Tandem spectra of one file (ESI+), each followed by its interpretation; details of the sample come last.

{"Title": "S1", "PrecursorCharge": "1+", "PrecursorMz": 505.3524, "peaks": [[145.1006,8,"C11H13+"],[147.1171,9,"C11H15+"],[159.1167,13,"C12H15+"],[163.1475,8,"C12H19+"],[173.1324,14,"C13H17+"],[175.1481,12,"C13H19+"],[177.1639,30,"C13H21+"],[185.1316,9],[187.1477,33,"C14H19+"],[189.1634,15,"C14H21+"],[199.1480,11,"C15H19+"],[201.1635,25,"C15H21+"],[203.1430,16,"C14H19O+"],[205.1587,100,"C14H21O+"],[219.1737,22,"C15H23O+"],[221.1532,16,"C14H21O2+"],[393.3151,14,"C28H41O+ (loss of C2H8O5)"],[405.3146,28,"C29H41O+ (loss of CH8O5)"],[423.3252,31,"C29H43O2+ (loss of CH6O4)"],[439.3200,9,"C29H43O3+ (loss of CH6O3)"],[451.3204,32,"C30H43O3+ (loss of 3 H2O)"],[469.3315,12,"C30H45O4+ (loss of 2 H2O)"]]}
Assignment: [M+H]+ of C30H48O6; a weak lead is Arjungenin, CC1(C)CCC2(C(=O)O)CCC3(C)C(=CCC4C5(C)CC(O)C(O)C(C)(CO)C5CCC43C)C2C1O or something close to it. Eluted at 317 s.
Ranked candidates for C30H48O6 [M+H]+: Myrianthic acid, CC1CCC2(C(=O)O)CCC3(C)C(=CCC4C5(C)CC(O)C(O)C(C)(CO)C5CCC43C)C2C1(C)O, p=15%; Arjungenin, CC1(C)CCC2(C(=O)O)CCC3(C)C(=CCC4C5(C)CC(O)C(O)C(C)(CO)C5CCC43C)C2C1O, p=10%; 1,2,3,19-Tetrahydroxyurs-12-en-28-oic acid, CC1CCC2(C(=O)O)CCC3(C)C(=CCC4C5(C)C(O)C(O)C(O)C(C)(C)C5CCC43C)C2C1(C)O, p=4%; something else, p=71%

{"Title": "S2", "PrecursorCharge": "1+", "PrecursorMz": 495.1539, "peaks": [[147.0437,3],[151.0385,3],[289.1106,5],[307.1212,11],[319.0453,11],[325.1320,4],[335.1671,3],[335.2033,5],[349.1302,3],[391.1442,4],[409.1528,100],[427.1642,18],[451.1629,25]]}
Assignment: Ranked ion formulas (unconfirmed): C22H28N2O9P+ (score 0.08, explains 89%). Neutral losses: CO2 to 451.1629, C3H2O3 to 409.1528. Eluted at 305 s.

{"Title": "S3", "PrecursorCharge": "1+", "PrecursorMz": 471.1475, "peaks": [[127.0004,11,"C3H4NaO4+"],[147.0440,7,"C9H7O2+"],[175.0729,55,"C9H12NaO2+"],[193.0833,16,"C9H14NaO3+"],[205.0834,8,"C10H14NaO3+"],[223.0941,11,"C10H16NaO4+"],[227.0518,7,"C8H12NaO6+"],[245.0633,17,"C8H14NaO7+"],[259.0794,8,"C9H16NaO7+"],[271.0414,9,"C9H12NaO8+"],[289.0524,40,"C9H14NaO9+ (loss of C10H14O3)"],[301.0888,45,"C11H18NaO8+ (loss of C8H10O4)"],[319.0641,21,"C10H16NaO10+ (loss of C9H12O2)"],[335.1704,8,"C15H27O8+ (loss of C4HNaO4)"],[335.2056,11],[345.0786,100,"C12H18NaO10+ (loss of C7H10O2)"],[385.1453,12,"C16H26NaO9+ (loss of C3H2O3)"],[400.7086,5],[409.1467,18,"C18H26NaO9+ (loss of CH2O3)"],[427.1567,35,"C18H28NaO10+ (loss of CO2)"],[453.1402,9],[471.1489,40,"C19H28NaO12+ (precursor)"]]}
Assignment: Ion formula probably C19H28NaO12+. Eluted at 302 s.

{"Title": "S4", "PrecursorCharge": "1+", "PrecursorMz": 742.3857, "peaks": [[81.0705,15,"C6H9+"],[85.0289,19,"C4H5O2+"],[93.0702,12,"C7H9+"],[97.0652,54,"C6H9O+"],[115.0758,41,"C6H11O2+"],[127.0389,15,"C6H7O3+"],[131.0702,14,"C6H11O3+"],[133.1009,14,"C10H13+"],[159.1166,13,"C12H15+"],[161.0961,16,"C11H13O+"],[163.0604,13,"C6H11O5+"],[177.1276,17,"C12H17O+"],[217.1589,31,"C15H21O+"],[233.1543,33,"C15H21O2+"],[269.1743,100,"C15H25O4+"],[273.1848,84,"C18H25O2+"],[291.1953,33,"C18H27O3+"],[297.1681,20],[325.2007,18,"C18H29O5+"],[347.2214,32,"C21H31O4+"],[365.2319,84,"C21H33O5+"],[383.2425,34,"C21H35O6+"]]}
Assignment: Ion C33H60NO17+, likely [M+NH4]+ of C33H56O17; structure open. This scan alone may not settle the call. Eluted at 314 s.

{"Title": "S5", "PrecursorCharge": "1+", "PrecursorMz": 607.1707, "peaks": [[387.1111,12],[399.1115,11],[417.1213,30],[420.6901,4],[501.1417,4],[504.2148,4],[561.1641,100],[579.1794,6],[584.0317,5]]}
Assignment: Ranked ion formulas (unconfirmed): C34H27N2O9+ (score 0.41, explains 81%). Neutral losses: CH2O2 to 561.1641. Eluted at 278 s.

{"Title": "S6", "PrecursorCharge": "1+", "PrecursorMz": 631.1630, "peaks": [[79.0514,2],[83.1102,2],[274.9897,2,"C5H7O13+"],[323.0532,10,"C16H12NaO6+"],[331.0998,13,"C12H20NaO9+"],[631.1627,100,"C28H32NaO15+ (precursor)"]]}
Assignment: [M+Na]+ of C28H32O15; a weak lead is Nitensoside A, COc1cc2oc(-c3ccc(O)cc3)cc(=O)c2c(O)c1OC1OC(COC2OC(C)C(O)C(O)C2O)C(O)C(O)C1O or something close to it. Eluted at 288 s.
Ranked candidates for C28H32O15 [M+Na]+: Hispidulin 7-O-neohesperidoside, COc1c(OC2OC(COC3OC(C)C(O)C(O)C3O)C(O)C(O)C2O)cc2oc(-c3ccc(O)cc3)cc(=O)c2c1O, p=30%; COc1ccc(-c2oc3cc(OC4OC(CO)C(O)C(O)C4OC4OC(C)C(O)C(O)C4O)cc(O)c3c(=O)c2O)cc1, p=11%; COc1cc2oc(-c3ccc(O)cc3)cc(=O)c2c(O)c1OC1OC(C)C(OC2OC(CO)C(O)C(O)C2O)C(O)C1O, p=6%; COc1ccc(-c2cc(=O)c3c(O)c(OC4OC(COC5OC(C)C(O)C(O)C5O)C(O)C(O)C4O)c(O)cc3o2)cc1, p=4%; Nitensoside A, COc1cc2oc(-c3ccc(O)cc3)cc(=O)c2c(O)c1OC1OC(COC2OC(C)C(O)C(O)C2O)C(O)C(O)C1O, p=3%; something else, p=46%

{"Title": "S7", "PrecursorMz": 538.2286, "peaks": [[83.0661,4],[131.0494,5,"C9H7O+"],[137.0597,79,"C8H9O2+"],[161.0600,8,"C10H9O2+"],[163.0754,33,"C10H11O2+"],[165.1450,4],[175.0754,100,"C11H11O2+"],[179.0711,4,"C10H11O3+"],[193.0862,8,"C11H13O3+"],[199.0751,5,"C13H11O2+"],[279.1014,10,"C18H15O3+"],[291.1020,8,"C19H15O3+"],[292.1120,5,"C22H14N+"],[311.1277,55,"C19H19O4+"],[323.1270,34],[325.1433,11,"C20H21O4+"],[335.1642,9],[335.1969,8],[341.1385,7,"C20H21O5+ (loss of C6H15NO6)"]]}
Assignment: [M+NH4]+ of C26H32O11; a weak lead is COc1cc(C2Oc3c(OC)cc(C=CCO)cc3C2COC2OC(CO)C(O)C(O)C2O)ccc1O or something close to it. Eluted at 289 s.
Ranked candidates for C26H32O11 [M+NH4]+: Dehydrodiconiferyl alcohol 4-O-beta-D-glucopyranoside, COc1cc(C2Oc3c(OC)cc(C=CCO)cc3C2CO)ccc1OC1OC(CO)C(O)C(O)C1O, p=30%; COc1cc(C2Oc3c(OC)cc(C=CCO)cc3C2COC2OC(CO)C(O)C(O)C2O)ccc1O, p=5%; COc1cc(C2Oc3c(OC)cc(C=CCOC4OC(CO)C(O)C(O)C4O)cc3C2CO)ccc1O, p=5%; something else, p=60%

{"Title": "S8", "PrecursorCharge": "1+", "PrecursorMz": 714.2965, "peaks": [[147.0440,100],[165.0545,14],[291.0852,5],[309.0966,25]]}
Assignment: Ranked ion formulas (unconfirmed): C33H48NO16+ (score 0.74, explains 88%). The first would be C33H44O16 as [M+NH4]+. Assuming C33H48NO16+: fragments: 309.0966 C15H17O7+, 291.0852 C15H15O6+, 165.0545 C9H9O3+, 147.0440 C9H7O2+. Eluted at 311 s.

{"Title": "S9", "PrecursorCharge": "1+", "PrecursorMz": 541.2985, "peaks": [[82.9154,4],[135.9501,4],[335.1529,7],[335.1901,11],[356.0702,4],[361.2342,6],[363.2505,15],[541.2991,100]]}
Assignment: Ion formula probably C26H46NaO10+. This scan alone may not settle the call. Eluted at 290 s.

{"Title": "S10", "PrecursorCharge": "1+", "PrecursorMz": 794.3229, "peaks": [[131.0489,13,"C9H7O+"],[137.0593,20,"C8H9O2+"],[151.0388,6,"C8H7O3+"],[151.0754,8,"C9H11O2+"],[163.0753,58,"C10H11O2+"],[167.0702,35,"C9H11O3+"],[179.0702,12,"C10H11O3+"],[181.0494,47,"C9H9O4+"],[191.0701,100,"C11H11O3+"],[205.0854,21,"C12H13O3+"],[209.0809,19,"C11H13O4+"],[217.0862,6,"C13H13O3+"],[219.1013,10,"C13H15O3+"],[233.0803,7,"C13H13O4+"],[235.0953,18],[263.0916,33,"C14H15O5+"],[357.1327,11,"C20H21O6+"],[385.1286,20,"C21H21O7+"],[387.1417,9],[399.1436,9,"C22H23O7+"],[417.1544,20,"C22H25O8+"],[547.1947,7]]}
Assignment: [M+NH4]+ of C38H48O17; a weak lead is COc1cc(C(O)C(CO)Oc2c(OC)cc(C3OC(c4cc(OC)c(O)c(OC)c4)C4COCC34)cc2OC)ccc1OC1OC(CO)C(O)C(O)C1O or something close to it. Eluted at 307 s.

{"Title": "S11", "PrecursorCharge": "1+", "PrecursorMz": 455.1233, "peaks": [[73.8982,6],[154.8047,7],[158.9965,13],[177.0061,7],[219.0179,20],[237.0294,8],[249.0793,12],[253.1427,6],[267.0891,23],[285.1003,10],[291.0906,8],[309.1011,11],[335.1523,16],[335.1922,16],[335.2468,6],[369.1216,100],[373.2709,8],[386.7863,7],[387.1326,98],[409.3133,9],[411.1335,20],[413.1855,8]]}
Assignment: Ranked ion formulas (unconfirmed): C18H23N4O8S+ (score 0.19, explains 78%). Neutral losses: CO2 to 411.1335. Eluted at 295 s.

{"Title": "S12", "PrecursorCharge": "1+", "PrecursorMz": 579.1708, "peaks": [[71.0498,4,"C4H7O+"],[85.0290,7,"C4H5O2+"],[129.0546,3],[271.0598,83,"C15H11O5+"],[272.0633,100],[433.1121,8,"C21H21O10+ (loss of C6H10O4)"],[434.1159,26]]}
Assignment: [M+H]+ of C27H30O14; a weak lead is Isorhoifolin, CC1OC(OCC2OC(Oc3cc(O)c4c(=O)cc(-c5ccc(O)cc5)oc4c3)C(O)C(O)C2O)C(O)C(O)C1O or something close to it. Eluted at 282 s.
Ranked candidates for C27H30O14 [M+H]+: Isorhoifolin, CC1OC(OCC2OC(Oc3cc(O)c4c(=O)cc(-c5ccc(O)cc5)oc4c3)C(O)C(O)C2O)C(O)C(O)C1O, p=66%; something else, p=34%

{"Title": "S13", "PrecursorCharge": "1+", "PrecursorMz": 485.3256, "peaks": [[81.0706,11,"C6H9+"],[95.0858,13,"C7H11+"],[107.0856,12,"C8H11+"],[119.0854,23,"C9H11+"],[121.1014,13,"C9H13+"],[133.1014,15,"C10H13+"],[149.1328,12,"C11H17+"],[161.1327,25,"C12H17+"],[173.1321,15,"C13H17+"],[175.1484,12,"C13H19+"],[185.1330,18,"C14H17+"],[187.1481,42,"C14H19+"],[189.1640,14,"C14H21+"],[199.1477,23,"C15H19+"],[201.1638,20,"C15H21+"],[203.1433,18,"C14H19O+"],[217.1584,16,"C15H21O+"],[249.1476,17,"C15H21O3+"],[323.0521,56],[421.3103,23,"C29H41O2+ (loss of CH2O2 + H2O)"],[467.3170,19,"C30H43O4+ (loss of H2O)"],[485.3265,100,"C30H45O5+ (precursor)"]]}
Assignment: The ion is C30H45O5+. Eluted at 282 s.

{"Title": "S14", "PrecursorCharge": "1+", "PrecursorMz": 995.3518, "peaks": [[78.9140,1],[171.0882,1],[174.1127,1],[175.0364,15,"C8H8NaO3+"],[176.0511,1],[185.0413,2,"C6H10NaO5+"],[203.0522,3,"C6H12NaO6+"],[286.1606,2],[381.1161,2,"C16H22NaO9+"],[381.6613,2],[440.1422,3,"C31H20O3+•"],[453.1505,2],[468.8043,2],[469.2476,1],[637.2267,10],[675.7560,1],[785.2790,9,"C41H46NaO14+"],[798.2635,2],[815.2888,2,"C42H48NaO15+ (loss of C6H12O6)"],[995.3499,100,"C48H60NaO21+ (precursor)"]]}
Assignment: Ion C48H60NaO21+, likely [M+Na]+ of C48H60O21; structure open. Eluted at 321 s.

{"Title": "S15", "PrecursorCharge": "1+", "PrecursorMz": 580.2747, "peaks": [[147.0440,100,"C9H7O2+"],[165.0542,12,"C9H9O3+"],[204.1909,3],[227.1281,4,"C12H19O4+"],[272.0638,5],[285.0757,30,"C16H13O5+"],[286.0793,38],[291.0863,6,"C15H15O6+"],[309.0981,19,"C15H17O7+"],[448.1314,15]]}
Assignment: Ion formula probably C27H43NNaO11+. Another ion of the same compound would help confirm this. Eluted at 320 s.

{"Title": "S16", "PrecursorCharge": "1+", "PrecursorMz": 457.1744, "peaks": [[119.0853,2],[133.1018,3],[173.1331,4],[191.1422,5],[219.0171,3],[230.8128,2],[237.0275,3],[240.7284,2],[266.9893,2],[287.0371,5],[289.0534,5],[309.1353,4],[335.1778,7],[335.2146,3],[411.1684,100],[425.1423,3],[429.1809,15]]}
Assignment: Neutral losses: CO to 429.1809, CH2O2 to 411.1684. Eluted at 292 s.

{"Title": "S17", "PrecursorCharge": "1+", "PrecursorMz": 568.2391, "peaks": [[85.0653,6,"C5H9O+"],[163.0388,100,"C9H7O3+"],[181.0494,2],[191.1065,5,"C12H15O2+"],[209.1171,10,"C12H17O3+"],[227.1275,15,"C12H19O4+"],[325.0917,6,"C15H17O8+"]]}
Assignment: Ion C27H38NO12+, likely [M+NH4]+ of C27H34O12; structure open. Eluted at 308 s.
Ranked candidates for C27H34O12 [M+NH4]+: O=C(O)CC1CCC(=O)C1CC=CCCOC1OC(COC(=O)C=Cc2ccc(O)c(O)c2)C(O)C(O)C1O, p=20%; something else, p=80%

{"Title": "S18", "PrecursorCharge": "1+", "PrecursorMz": 459.2226, "peaks": [[69.0705,2],[85.0289,6,"C4H5O2+"],[95.0859,10,"C7H11+"],[105.0185,3],[107.0858,5,"C8H11+"],[109.0287,2],[109.1014,52,"C8H13+"],[119.0856,36,"C9H11+"],[121.1013,8,"C9H13+"],[123.0806,5,"C8H11O+"],[123.1168,3],[127.0389,6,"C6H7O3+"],[133.1012,13,"C10H13+"],[135.1168,93,"C10H15+"],[137.0960,9,"C9H13O+"],[149.1325,5,"C11H17+"],[151.1115,3],[151.1480,7,"C11H19+"],[165.1636,3],[175.1480,59,"C13H19+"],[193.1586,100,"C13H21O+"],[211.1690,93,"C13H23O2+"]]}
Assignment: [M+H]+ of C22H34O10; a weak lead is CC1=CC(=O)CC(C)(C)C1CCC(C)OC1OC(COC(=O)CC(=O)O)C(O)C(O)C1O or something close to it. Likely class: Fatty Acyls. Eluted at 310 s.
Ranked candidates for C22H34O10 [M+H]+: CC1=CC(=O)CC(C)(C)C1CCC(C)OC1OC(COC(=O)CC(=O)O)C(O)C(O)C1O, p=70%; something else, p=30%

{"Title": "S19", "PrecursorMz": 463.0871, "peaks": [[151.1117,42],[152.1150,32],[287.0547,100,"C15H11O6+ (loss of C6H8O6)"],[463.0869,7,"C21H19O12+ (precursor)"]]}
Assignment: [M+H]+ of C21H18O12; a weak lead is Luteolin 7-glucuronide, O=C(O)C1OC(Oc2cc(O)c3c(=O)cc(-c4ccc(O)c(O)c4)oc3c2)C(O)C(O)C1O or something close to it. Eluted at 295 s.
Ranked candidates: Scutellarein-7-glucuronide, O=C(O)C1OC(Oc2cc3oc(-c4ccc(O)cc4)cc(=O)c3c(O)c2O)C(O)C(O)C1O as [M+H]+, p=30%; Luteolin 7-glucuronide, O=C(O)C1OC(Oc2cc(O)c3c(=O)cc(-c4ccc(O)c(O)c4)oc3c2)C(O)C(O)C1O as [M+H]+, p=18%; O=C(O)C1OC(Oc2cc3c(O)cc(O)cc3[o+]c2-c2ccc(O)c(O)c2)C(O)C(O)C1O as [M]+, p=12%; O=C(O)C1OC(Oc2cc(O)c3cc(O)c(-c4ccc(O)c(O)c4)[o+]c3c2)C(O)C(O)C1O as [M]+, p=10%; Luteolin 3'-o-glucuronide, O=C(O)C1OC(Oc2cc(-c3cc(=O)c4c(O)cc(O)cc4o3)ccc2O)C(O)C(O)C1O as [M+H]+, p=3%; something else, p=27%

{"Title": "S20", "PrecursorCharge": "1+", "PrecursorMz": 626.2443, "peaks": [[85.0289,3],[105.0187,2],[127.0397,2],[137.0597,14,"C8H9O2+"],[151.0751,6,"C9H11O2+"],[161.0596,4],[163.0752,66,"C10H11O2+"],[177.0907,100,"C11H13O2+"],[189.0901,3],[195.1011,4],[203.1052,2],[221.1170,40,"C13H17O3+"],[285.1132,2],[287.1273,10,"C17H19O4+"],[299.1255,4],[311.1271,3],[313.1429,7,"C19H21O4+"],[331.1542,31,"C19H23O5+"],[343.1533,12,"C20H23O5+"],[355.1546,2],[367.1479,2],[421.1628,3]]}
Assignment: Ion C29H40NO14+, likely [M+NH4]+ of C29H36O14; structure open. Eluted at 302 s.
Ranked candidates for C29H36O14 [M+NH4]+: COc1cc(C2Oc3c(OC)cc(CCCO)cc3C2COC2OC(COC(=O)CC(=O)O)C(O)C(O)C2O)ccc1O (in silico), p=19%; something else, p=81%

{"Title": "S21", "PrecursorCharge": "1+", "PrecursorMz": 597.2177, "peaks": [[85.0289,3],[127.0391,6,"C6H7O3+"],[167.0701,23,"C9H11O3+"],[181.0494,20,"C9H9O4+"],[187.0752,5,"C12H11O2+"],[209.0802,3],[219.1017,4,"C13H15O3+"],[221.0803,5,"C12H13O4+"],[233.0806,100,"C13H13O4+"],[235.0963,3],[245.0802,3],[251.0912,4],[263.0912,40,"C14H15O5+"],[339.1235,3],[346.1043,2],[367.1190,4],[371.1503,2],[381.1308,2],[387.1447,6,"C21H23O7+"],[399.1433,8,"C22H23O7+ (loss of C6H14O7)"],[417.1540,70,"C22H25O8+ (loss of C6H12O6)"],[435.1636,2]]}
Assignment: [M+H]+ of C28H36O14; a weak lead is COc1cc(C(=O)C2COC(c3cc(OC)c(OC4OC(CO)C(O)C(O)C4O)c(OC)c3)C2CO)cc(OC)c1O or something close to it. Eluted at 281 s.

{"Title": "S22", "PrecursorMz": 525.3032, "peaks": [[245.0629,6,"C8H14NaO7+"],[259.1663,6,"C15H24NaO2+"],[287.0372,8,"C9H12NaO9+"],[289.0526,100,"C9H14NaO9+"],[345.2378,2],[481.2413,8,"C23H38NaO9+ (loss of C3H8)"],[525.3036,88,"C26H46NaO9+ (precursor)"]]}
Assignment: Ion C26H46NaO9+, likely [M+Na]+ of C26H46O9; structure open. Eluted at 322 s.

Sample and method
Organism: Pycnanthemum tenuifolium
Acquired on: Orbitrap Fusion
Setting: botanical garden, adult live plants
Material: leaf
Project: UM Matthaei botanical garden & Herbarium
Tags: Plant peptides
MassIVE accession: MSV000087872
